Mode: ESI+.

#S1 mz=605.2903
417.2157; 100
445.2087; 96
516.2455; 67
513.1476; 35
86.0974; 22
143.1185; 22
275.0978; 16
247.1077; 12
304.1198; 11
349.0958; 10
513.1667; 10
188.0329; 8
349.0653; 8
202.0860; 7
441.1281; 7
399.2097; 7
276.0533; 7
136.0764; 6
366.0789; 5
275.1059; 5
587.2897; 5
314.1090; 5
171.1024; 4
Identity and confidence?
Low-mass fragments fit 136.0764 C8H10NO+, 86.0974 C5H12N+. Often a marker: 86.0974 (leucine or isoleucine immonium); isomers are possible. tR 663 s.

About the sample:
Source given for the study: vinegar
Acquired on: Agilent 5977B,  TripleTOF5600
Run details: material: commercial vinegar
Project: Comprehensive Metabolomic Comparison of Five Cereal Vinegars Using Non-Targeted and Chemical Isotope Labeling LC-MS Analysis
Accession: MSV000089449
